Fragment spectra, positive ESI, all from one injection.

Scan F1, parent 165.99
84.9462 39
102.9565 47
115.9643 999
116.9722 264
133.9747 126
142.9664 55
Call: Likely inorganic or metal-containing ion. Confidence 0.80. tR 6.6 min.

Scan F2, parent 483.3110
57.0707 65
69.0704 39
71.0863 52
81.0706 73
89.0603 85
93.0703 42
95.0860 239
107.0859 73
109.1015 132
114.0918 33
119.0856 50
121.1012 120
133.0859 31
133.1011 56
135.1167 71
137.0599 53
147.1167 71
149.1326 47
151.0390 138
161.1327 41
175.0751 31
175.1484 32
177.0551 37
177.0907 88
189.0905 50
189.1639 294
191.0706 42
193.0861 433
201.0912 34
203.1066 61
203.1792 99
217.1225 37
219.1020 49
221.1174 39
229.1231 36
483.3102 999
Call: Low-mass fragments fit 161.1327 C12H17+, 149.1326 C11H17+, 147.1167 C11H15+, 137.0599 C8H9O2+, 119.0856 C9H11+, 114.0918 C6H12NO+, 109.1015 C8H13+, 107.0859 C8H11+, 95.0860 C7H11+, 93.0703 C7H9+, 89.0603 C4H9O2+, 69.0704 C5H9+. No confident formula. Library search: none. tR 6.6 min.

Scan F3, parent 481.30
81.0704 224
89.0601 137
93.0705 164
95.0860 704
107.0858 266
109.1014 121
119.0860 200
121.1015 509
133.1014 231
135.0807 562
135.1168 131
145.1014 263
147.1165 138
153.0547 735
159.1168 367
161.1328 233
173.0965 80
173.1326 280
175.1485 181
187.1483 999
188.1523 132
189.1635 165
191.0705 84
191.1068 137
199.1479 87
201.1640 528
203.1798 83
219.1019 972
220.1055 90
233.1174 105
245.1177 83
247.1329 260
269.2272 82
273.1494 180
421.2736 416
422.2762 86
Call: Low-mass fragments fit 173.1326 C13H17+, 161.1328 C12H17+, 159.1168 C12H15+, 153.0547 C8H9O3+, 145.1014 C11H13+, 135.0807 C9H11O+, 119.0860 C9H11+, 109.1014 C8H13+, 107.0858 C8H11+, 95.0860 C7H11+, 93.0705 C7H9+, 89.0601 C4H9O2+, 81.0704 C6H9+. No confident formula. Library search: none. tR 6.6 min.

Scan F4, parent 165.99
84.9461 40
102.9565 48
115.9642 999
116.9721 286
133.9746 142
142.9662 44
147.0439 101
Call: Likely inorganic or metal-containing ion. Confidence 0.80. tR 6.7 min.

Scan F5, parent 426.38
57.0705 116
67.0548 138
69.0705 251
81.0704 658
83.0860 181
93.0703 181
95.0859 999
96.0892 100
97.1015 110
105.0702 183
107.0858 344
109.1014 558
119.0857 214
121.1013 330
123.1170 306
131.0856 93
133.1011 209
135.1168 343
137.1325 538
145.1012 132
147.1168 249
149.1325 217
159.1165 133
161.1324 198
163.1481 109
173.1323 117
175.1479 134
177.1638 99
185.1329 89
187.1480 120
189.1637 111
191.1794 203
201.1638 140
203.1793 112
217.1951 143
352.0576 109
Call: Low-mass fragments fit 173.1323 C13H17+, 163.1481 C12H19+, 161.1324 C12H17+, 149.1325 C11H17+, 147.1168 C11H15+, 145.1012 C11H13+, 137.1325 C10H17+, 131.0856 C10H11+, 123.1170 C9H15+, 119.0857 C9H11+, 109.1014 C8H13+, 107.0858 C8H11+, 105.0702 C8H9+, 97.1015 C7H13+, 95.0859 C7H11+, 93.0703 C7H9+, 83.0860 C6H11+, 81.0704 C6H9+, 69.0705 C5H9+, 67.0548 C5H7+. No confident formula. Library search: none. tR 6.7 min.

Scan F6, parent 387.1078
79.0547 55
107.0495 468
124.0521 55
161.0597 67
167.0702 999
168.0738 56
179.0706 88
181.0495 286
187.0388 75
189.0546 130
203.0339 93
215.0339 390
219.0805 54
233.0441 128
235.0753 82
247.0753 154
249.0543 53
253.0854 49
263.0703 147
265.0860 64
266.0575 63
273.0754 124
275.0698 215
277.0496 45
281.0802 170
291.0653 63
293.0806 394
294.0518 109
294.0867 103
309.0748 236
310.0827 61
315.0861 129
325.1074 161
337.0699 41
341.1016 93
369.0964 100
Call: Low-mass fragments fit 107.0495 C7H7O+, 79.0547 C6H7+. No confident formula. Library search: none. tR 6.7 min.

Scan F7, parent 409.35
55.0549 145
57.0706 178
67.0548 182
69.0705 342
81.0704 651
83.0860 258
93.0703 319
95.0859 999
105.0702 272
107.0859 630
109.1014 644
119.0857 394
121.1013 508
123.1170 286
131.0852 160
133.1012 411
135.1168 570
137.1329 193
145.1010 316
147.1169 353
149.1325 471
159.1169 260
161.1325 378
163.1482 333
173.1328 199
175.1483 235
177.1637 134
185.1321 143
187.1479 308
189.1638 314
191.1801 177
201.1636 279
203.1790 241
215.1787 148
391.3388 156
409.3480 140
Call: Ion formula probably C25H46NO3+. The selected precursor is its M+1 isotope peak. Confidence 0.61. tR 6.7 min.

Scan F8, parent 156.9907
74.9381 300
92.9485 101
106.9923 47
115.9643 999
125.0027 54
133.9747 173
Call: Likely inorganic or metal-containing ion. Confidence 0.80. tR 6.7 min.

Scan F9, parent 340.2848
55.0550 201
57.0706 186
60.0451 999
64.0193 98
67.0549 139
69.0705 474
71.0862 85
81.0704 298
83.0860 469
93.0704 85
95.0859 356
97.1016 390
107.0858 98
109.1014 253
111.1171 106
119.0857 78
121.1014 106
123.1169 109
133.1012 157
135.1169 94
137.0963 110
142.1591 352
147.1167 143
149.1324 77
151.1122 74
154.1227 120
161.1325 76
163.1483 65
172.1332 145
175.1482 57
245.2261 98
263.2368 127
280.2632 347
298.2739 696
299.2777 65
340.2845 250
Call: Low-mass fragments fit 172.1332 C9H18NO2+, 163.1483 C12H19+, 154.1227 C9H16NO+, 151.1122 C10H15O+, 149.1324 C11H17+, 142.1591 C9H20N+, 137.0963 C9H13O+, 123.1169 C9H15+, 119.0857 C9H11+, 111.1171 C8H15+, 109.1014 C8H13+, 107.0858 C8H11+, 97.1016 C7H13+, 95.0859 C7H11+, 93.0704 C7H9+, 83.0860 C6H11+, 81.0704 C6H9+, 71.0862 C5H11+, 69.0705 C5H9+. No confident formula. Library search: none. tR 6.7 min.

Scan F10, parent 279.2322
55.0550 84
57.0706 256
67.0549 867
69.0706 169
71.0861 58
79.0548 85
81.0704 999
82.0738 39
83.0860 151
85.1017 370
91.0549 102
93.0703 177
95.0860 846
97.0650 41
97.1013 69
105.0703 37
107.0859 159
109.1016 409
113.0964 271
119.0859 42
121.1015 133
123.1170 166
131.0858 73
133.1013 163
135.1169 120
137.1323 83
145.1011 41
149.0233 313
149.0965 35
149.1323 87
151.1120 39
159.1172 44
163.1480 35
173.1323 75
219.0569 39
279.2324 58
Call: Low-mass fragments fit 149.1323 C11H17+, 137.1323 C10H17+, 123.1170 C9H15+, 113.0964 C7H13O+, 109.1016 C8H13+, 107.0859 C8H11+, 97.1013 C7H13+, 95.0860 C7H11+, 93.0703 C7H9+, 91.0549 C7H7+, 85.1017 C6H13+, 83.0860 C6H11+, 81.0704 C6H9+, 79.0548 C6H7+, 71.0861 C5H11+. No confident formula. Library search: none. tR 6.6 min.

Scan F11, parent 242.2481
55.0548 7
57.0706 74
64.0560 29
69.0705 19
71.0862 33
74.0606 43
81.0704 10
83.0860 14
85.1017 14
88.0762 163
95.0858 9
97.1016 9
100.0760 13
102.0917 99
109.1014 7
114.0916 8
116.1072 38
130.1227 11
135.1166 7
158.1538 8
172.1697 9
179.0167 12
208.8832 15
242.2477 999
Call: Low-mass fragments fit 172.1697 C10H22NO+, 130.1227 C7H16NO+, 116.1072 C6H14NO+, 102.0917 C5H12NO+, 100.0760 C5H10NO+, 97.1016 C7H13+, 88.0762 C4H10NO+, 85.1017 C6H13+, 83.0860 C6H11+, 74.0606 C3H8NO+, 69.0705 C5H9+. No confident formula. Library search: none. tR 6.6 min.

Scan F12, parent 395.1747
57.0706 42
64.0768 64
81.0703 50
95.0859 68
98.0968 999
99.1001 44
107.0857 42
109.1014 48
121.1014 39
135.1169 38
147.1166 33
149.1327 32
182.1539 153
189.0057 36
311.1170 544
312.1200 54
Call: Low-mass fragments fit 98.0968 C6H12N+, 95.0859 C7H11+, 81.0703 C6H9+. No confident formula. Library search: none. tR 6.7 min.

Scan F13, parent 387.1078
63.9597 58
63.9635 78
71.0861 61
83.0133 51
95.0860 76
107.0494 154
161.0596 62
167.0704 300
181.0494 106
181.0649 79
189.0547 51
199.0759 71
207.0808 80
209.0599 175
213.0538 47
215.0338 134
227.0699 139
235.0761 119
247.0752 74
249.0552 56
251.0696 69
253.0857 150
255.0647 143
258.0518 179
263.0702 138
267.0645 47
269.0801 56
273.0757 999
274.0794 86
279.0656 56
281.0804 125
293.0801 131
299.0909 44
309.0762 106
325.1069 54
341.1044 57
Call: Low-mass fragments fit 107.0494 C7H7O+, 95.0860 C7H11+, 83.0133 C4H3O2+, 71.0861 C5H11+. No confident formula. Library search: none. tR 6.6 min.

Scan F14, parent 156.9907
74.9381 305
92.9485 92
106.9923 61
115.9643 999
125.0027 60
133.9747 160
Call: Likely inorganic or metal-containing ion. Confidence 0.80. tR 6.6 min.

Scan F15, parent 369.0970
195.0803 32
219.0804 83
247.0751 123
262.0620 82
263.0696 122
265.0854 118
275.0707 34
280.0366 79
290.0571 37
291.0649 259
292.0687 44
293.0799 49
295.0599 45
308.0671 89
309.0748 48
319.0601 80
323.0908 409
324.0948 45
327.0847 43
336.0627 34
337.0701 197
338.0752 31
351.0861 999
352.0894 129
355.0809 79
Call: No confident formula. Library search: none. tR 6.7 min.

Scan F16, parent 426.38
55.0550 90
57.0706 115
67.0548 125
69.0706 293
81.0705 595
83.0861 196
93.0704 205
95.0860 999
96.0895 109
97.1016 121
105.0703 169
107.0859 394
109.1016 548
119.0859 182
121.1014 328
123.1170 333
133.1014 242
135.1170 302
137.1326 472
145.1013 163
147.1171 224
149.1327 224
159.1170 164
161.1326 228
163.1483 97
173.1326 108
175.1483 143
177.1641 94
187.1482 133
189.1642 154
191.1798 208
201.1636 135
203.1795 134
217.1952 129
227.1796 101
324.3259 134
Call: Low-mass fragments fit 173.1326 C13H17+, 163.1483 C12H19+, 161.1326 C12H17+, 159.1170 C12H15+, 149.1327 C11H17+, 147.1171 C11H15+, 145.1013 C11H13+, 137.1326 C10H17+, 123.1170 C9H15+, 119.0859 C9H11+, 109.1016 C8H13+, 107.0859 C8H11+, 105.0703 C8H9+, 97.1016 C7H13+, 95.0860 C7H11+, 93.0704 C7H9+, 83.0861 C6H11+, 81.0705 C6H9+, 67.0548 C5H7+. No confident formula. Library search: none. tR 6.6 min.

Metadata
Sample origin: Euphorbiaceae
MS platform: Q-Exactive Plus
Study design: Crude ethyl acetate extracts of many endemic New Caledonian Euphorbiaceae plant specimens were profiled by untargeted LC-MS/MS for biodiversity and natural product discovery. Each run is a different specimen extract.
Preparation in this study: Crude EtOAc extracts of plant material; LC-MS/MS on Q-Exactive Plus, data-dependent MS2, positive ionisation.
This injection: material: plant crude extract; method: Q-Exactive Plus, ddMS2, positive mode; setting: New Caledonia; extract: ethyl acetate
Data set: New Caledonian Euphorbiaceae part2
